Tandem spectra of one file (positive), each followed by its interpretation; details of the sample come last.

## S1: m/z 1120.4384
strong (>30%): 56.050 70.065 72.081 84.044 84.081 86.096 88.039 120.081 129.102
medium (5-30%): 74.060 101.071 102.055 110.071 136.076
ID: Small ions: 86.096 C5H12N+, 84.044 C4H6NO+, 70.065 C4H8N+. No confident formula. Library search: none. Observed at 312 s.

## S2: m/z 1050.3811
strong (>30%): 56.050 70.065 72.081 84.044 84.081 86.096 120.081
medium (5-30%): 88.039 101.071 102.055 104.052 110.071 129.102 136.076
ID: Small ions: 86.096 C5H12N+, 84.081 C5H10N+, 70.065 C4H8N+. No confident formula. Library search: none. Observed at 312 s.

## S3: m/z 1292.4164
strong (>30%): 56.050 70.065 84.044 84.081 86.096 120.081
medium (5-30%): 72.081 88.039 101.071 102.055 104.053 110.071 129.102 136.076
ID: Small ions: 86.096 C5H12N+, 84.081 C5H10N+, 70.065 C4H8N+. No confident formula. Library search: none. Observed at 312 s.

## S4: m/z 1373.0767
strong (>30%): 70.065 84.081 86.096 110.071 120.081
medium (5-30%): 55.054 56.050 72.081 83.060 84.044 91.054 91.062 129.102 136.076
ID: Small ions: 120.081 C8H10N+, 84.081 C5H10N+, 70.065 C4H8N+. No confident formula. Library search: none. Observed at 313 s.

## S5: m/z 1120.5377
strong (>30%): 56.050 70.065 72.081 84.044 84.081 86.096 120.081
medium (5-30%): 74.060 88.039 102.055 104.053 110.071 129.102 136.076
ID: Small ions: 86.096 C5H12N+, 84.081 C5H10N+, 70.065 C4H8N+. No confident formula. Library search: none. Observed at 313 s.

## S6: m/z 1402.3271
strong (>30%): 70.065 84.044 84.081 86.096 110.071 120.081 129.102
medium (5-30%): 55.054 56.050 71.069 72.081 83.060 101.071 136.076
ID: Small ions: 110.071 C5H8N3+, 84.081 C5H10N+, 70.065 C4H8N+. No confident formula. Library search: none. Observed at 313 s.

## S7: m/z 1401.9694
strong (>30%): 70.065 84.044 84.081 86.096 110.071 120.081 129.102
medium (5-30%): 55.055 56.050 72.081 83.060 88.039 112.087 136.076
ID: Small ions: 86.096 C5H12N+, 84.081 C5H10N+, 70.065 C4H8N+. No confident formula. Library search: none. Observed at 313 s.

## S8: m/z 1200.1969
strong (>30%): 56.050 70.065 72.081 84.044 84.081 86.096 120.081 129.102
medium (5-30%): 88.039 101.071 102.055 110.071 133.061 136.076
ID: Small ions: 86.096 C5H12N+, 84.081 C5H10N+, 70.065 C4H8N+. No confident formula. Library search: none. Observed at 313 s.

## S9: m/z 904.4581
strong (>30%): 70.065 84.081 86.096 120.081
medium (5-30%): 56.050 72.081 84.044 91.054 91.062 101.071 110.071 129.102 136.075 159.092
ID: Small ions: 120.081 C8H10N+, 86.096 C5H12N+, 70.065 C4H8N+. No confident formula. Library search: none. Observed at 313 s.

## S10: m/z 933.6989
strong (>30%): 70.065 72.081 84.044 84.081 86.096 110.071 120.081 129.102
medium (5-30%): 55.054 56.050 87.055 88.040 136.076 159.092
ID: Small ions: 86.096 C5H12N+, 84.081 C5H10N+, 70.065 C4H8N+. No confident formula. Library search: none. Observed at 314 s.

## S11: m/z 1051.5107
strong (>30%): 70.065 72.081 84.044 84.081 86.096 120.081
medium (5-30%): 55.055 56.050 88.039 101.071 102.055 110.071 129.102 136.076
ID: Small ions: 120.081 C8H10N+, 86.096 C5H12N+, 70.065 C4H8N+. No confident formula. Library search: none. Observed at 314 s.

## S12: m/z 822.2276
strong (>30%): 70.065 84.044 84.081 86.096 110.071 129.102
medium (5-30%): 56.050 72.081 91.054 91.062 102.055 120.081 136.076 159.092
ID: Small ions: 86.096 C5H12N+, 84.081 C5H10N+, 70.065 C4H8N+. No confident formula. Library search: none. Observed at 314 s.

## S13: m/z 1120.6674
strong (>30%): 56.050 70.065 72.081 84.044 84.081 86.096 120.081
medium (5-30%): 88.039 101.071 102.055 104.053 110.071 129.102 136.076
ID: Small ions: 86.096 C5H12N+, 84.081 C5H10N+, 70.065 C4H8N+. No confident formula. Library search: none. Observed at 315 s.

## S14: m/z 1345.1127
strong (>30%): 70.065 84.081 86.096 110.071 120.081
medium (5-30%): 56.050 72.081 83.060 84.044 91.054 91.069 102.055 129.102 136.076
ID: Small ions: 86.096 C5H12N+, 84.081 C5H10N+, 70.065 C4H8N+. No confident formula. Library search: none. Observed at 315 s.

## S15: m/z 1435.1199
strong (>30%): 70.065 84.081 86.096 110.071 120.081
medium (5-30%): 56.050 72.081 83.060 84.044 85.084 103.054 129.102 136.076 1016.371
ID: Small ions: 86.096 C5H12N+, 84.081 C5H10N+, 70.065 C4H8N+. No confident formula. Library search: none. Observed at 316 s.

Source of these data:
Species: Mus musculus
MS platform: Q Exactive
Material: feces
Extract: 70% methanol
Genotype: wild type
Title: BAAT knockout mouse metabolome
